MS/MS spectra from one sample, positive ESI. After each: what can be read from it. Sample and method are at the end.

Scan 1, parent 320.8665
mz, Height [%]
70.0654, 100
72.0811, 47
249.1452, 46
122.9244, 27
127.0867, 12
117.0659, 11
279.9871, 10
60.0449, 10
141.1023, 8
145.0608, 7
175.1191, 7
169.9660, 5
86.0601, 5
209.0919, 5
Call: Small ions: 117.0659 C4H9N2O2+, 86.0601 C4H8NO+, 72.0811 C4H10N+, 70.0654 C4H8N+, 60.0449 C2H6NO+. Commonly read as 70.0654 (proline immonium), though other structures fit. Elutes at 37 s.

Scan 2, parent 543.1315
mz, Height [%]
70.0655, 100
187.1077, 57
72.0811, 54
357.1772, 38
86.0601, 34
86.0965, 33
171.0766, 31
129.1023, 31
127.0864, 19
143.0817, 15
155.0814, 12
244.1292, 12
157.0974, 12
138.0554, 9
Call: Small ions: 171.0766 C7H11N2O3+, 157.0974 C7H13N2O2+, 155.0814 C7H11N2O2+, 143.0817 C6H11N2O2+, 138.0554 C7H8NO2+, 129.1023 C6H13N2O+, 127.0864 C6H11N2O+, 86.0965 C5H12N+, 86.0601 C4H8NO+, 72.0811 C4H10N+, 70.0655 C4H8N+. Commonly read as 86.0965 (leucine or isoleucine immonium), 70.0655 (proline immonium), though other structures fit. Tentative formulas, best first: C17H28N4O14P+ (100% of fragment height). Elutes at 38 s.

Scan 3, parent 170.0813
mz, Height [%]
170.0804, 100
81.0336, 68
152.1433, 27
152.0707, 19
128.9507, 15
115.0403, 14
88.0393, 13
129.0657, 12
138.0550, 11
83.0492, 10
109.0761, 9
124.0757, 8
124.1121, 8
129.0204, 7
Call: Ion C8H12NO3+, likely [M+H]+ of C8H11NO3; structure open. Elutes at 39 s.
Chance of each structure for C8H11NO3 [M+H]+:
- 2-(furan-2-ylmethylamino)propanoic acid, CC(NCc1ccco1)C(=O)O: 0.12
- something else: 0.88
Assigned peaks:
- 170.0804 precursor
- 152.0707 C8H10NO2+ (loss of H2O)
- 138.0550 C7H8NO2+ (loss of CH4O)
- 124.0757 C7H10NO+ (loss of CH2O2)
- 88.0393 C3H6NO2+ (loss of C5H6O)
- 83.0492 C5H7O+ (loss of C3H5NO2)
- 81.0336 C5H5O+ (loss of C3H7NO2)

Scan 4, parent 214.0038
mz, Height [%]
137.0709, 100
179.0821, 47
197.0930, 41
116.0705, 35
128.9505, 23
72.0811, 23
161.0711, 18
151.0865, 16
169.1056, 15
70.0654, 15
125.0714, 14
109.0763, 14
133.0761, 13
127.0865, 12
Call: Reads as inorganic or metal-containing ion. A better scan would help confirm this. Elutes at 55 s.

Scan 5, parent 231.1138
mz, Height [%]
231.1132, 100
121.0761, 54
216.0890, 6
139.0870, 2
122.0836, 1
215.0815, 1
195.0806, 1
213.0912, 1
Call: Ion C13H15N2O2+, likely [M+H]+ of C13H14N2O2; structure open. Elutes at 340 s.
Assigned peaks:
- 231.1132 precursor
- 216.0890 C12H12N2O2+•
- 121.0761 C7H9N2+ (loss of C6H6O2)

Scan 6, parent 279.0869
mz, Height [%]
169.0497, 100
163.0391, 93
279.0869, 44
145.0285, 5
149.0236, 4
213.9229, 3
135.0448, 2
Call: Tentative formulas, best first: C14H15O6+ (82% of fragment height). Top candidate: [M+H]+ of C14H14O6. Assuming C14H15O6+: main product ions: 169.0497 C8H9O4+, 163.0391 C9H7O3+, 149.0236 C8H5O3+, 145.0285 C9H5O2+. Elutes at 361 s.

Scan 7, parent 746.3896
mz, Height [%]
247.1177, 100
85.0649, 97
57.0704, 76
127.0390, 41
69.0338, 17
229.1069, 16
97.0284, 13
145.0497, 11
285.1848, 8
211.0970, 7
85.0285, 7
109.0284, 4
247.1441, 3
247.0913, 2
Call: Small ions: 145.0497 C6H9O4+, 127.0390 C6H7O3+, 97.0284 C5H5O2+, 85.0649 C5H9O+, 85.0285 C4H5O2+, 69.0338 C4H5O+, 57.0704 C4H9+. Elutes at 414 s.

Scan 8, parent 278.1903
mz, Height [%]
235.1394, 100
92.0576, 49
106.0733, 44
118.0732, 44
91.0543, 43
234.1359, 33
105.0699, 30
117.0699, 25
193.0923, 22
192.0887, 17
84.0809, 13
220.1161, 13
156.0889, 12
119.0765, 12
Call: Best ion formula, uncertain: C20H24N+. Much of the strong signal is not assigned to this ion. Elutes at 416 s.

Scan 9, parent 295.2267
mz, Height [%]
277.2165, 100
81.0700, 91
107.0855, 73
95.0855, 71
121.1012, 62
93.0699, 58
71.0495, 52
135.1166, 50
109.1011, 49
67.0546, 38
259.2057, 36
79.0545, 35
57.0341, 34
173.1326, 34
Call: Ion C18H31O3+, likely [M+H]+ of C18H30O3; structure open. Class: Fatty Acyls. Elutes at 589 s.
Assigned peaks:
- 277.2165 C18H29O2+ (loss of H2O)
- 259.2057 C18H27O+ (loss of 2 H2O)
- 135.1166 C10H15+ (loss of C8H16O3)
- 121.1012 C9H13+ (loss of C9H18O3)
- 109.1011 C8H13+ (loss of C10H18O3)
- 107.0855 C8H11+ (loss of C10H20O3)
- 95.0855 C7H11+
- 93.0699 C7H9+
- 81.0700 C6H9+
- 79.0545 C6H7+
- 71.0495 C4H7O+
- 67.0546 C5H7+
- 57.0341 C3H5O+

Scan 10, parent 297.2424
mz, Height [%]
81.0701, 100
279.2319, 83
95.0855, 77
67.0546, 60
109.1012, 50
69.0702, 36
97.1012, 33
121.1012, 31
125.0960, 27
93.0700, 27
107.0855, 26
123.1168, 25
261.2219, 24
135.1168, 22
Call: Tentatively the lipid FA 18:1;O2 (C18H34O4, [M+H-H2O]+). Elutes at 624 s.
Assigned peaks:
- 279.2319 C18H31O2+ (loss of H2O)
- 261.2219 C18H29O+ (loss of 2 H2O)
- 135.1168 C10H15+ (loss of C8H18O3)
- 125.0960 C8H13O+ (loss of C10H20O2)
- 123.1168 C9H15+ (loss of C9H18O3)
- 121.1012 C9H13+ (loss of C9H20O3)
- 109.1012 C8H13+ (loss of C10H20O3)
- 107.0855 C8H11+ (loss of C10H22O3)
- 97.1012 C7H13+
- 95.0855 C7H11+
- 93.0700 C7H9+
- 81.0701 C6H9+
- 69.0702 C5H9+
- 67.0546 C5H7+

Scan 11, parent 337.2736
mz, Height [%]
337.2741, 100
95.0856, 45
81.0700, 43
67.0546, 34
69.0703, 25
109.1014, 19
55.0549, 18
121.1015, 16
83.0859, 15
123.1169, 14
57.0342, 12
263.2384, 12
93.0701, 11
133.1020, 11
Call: Tentatively the lipid MG 18:2 (C21H38O4, [M+H-H2O]+). Elutes at 698 s.
Assigned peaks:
- 337.2741 precursor
- 133.1020 C10H13+
- 123.1169 C9H15+
- 121.1015 C9H13+
- 109.1014 C8H13+
- 95.0856 C7H11+
- 93.0701 C7H9+
- 83.0859 C6H11+
- 81.0700 C6H9+
- 69.0703 C5H9+
- 67.0546 C5H7+
- 57.0342 C3H5O+
- 55.0549 C4H7+

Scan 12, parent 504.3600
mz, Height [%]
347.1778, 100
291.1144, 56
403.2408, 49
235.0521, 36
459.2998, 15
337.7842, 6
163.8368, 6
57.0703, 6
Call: Small ions: 57.0703 C4H9+. Tentative formulas, best first: C30H51NO3P+ (79% of fragment height). Elutes at 750 s.

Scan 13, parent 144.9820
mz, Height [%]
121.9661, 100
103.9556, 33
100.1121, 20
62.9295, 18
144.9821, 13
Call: Reads as inorganic or metal-containing ion. Elutes at 829 s.

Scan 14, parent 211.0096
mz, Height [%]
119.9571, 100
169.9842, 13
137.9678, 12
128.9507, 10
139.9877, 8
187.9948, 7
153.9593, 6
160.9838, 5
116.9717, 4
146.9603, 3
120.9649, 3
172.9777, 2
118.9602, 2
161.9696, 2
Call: Reads as inorganic or metal-containing ion. Elutes at 841 s.

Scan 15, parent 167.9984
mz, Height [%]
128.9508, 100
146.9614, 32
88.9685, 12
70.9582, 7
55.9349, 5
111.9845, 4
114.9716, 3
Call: Reads as inorganic or metal-containing ion. Elutes at 853 s.

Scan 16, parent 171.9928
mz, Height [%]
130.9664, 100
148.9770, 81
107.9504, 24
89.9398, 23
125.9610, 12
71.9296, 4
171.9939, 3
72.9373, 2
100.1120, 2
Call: Reads as inorganic or metal-containing ion. Elutes at 879 s.

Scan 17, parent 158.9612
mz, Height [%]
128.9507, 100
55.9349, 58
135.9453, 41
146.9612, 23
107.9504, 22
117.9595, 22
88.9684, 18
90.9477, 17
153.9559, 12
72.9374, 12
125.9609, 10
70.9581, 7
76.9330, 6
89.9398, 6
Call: Reads as inorganic or metal-containing ion. Elutes at 901 s.

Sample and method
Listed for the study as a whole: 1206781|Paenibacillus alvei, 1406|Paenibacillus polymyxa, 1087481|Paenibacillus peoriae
MS platform: Q Exactive
Preparation in this study: Cultures in spent coffee grounds extracted with methanol-water; reverse-phase C18 LC-MS/MS on a Q Exactive in positive ion mode.
Treatment: uninoculated control
Material: spent coffee grounds
Time: 6 days
Method: C18 positive mode Q Exactive
Extract: methanol-water 1:1
Dataset: Paenibacillus in spent coffee grounds
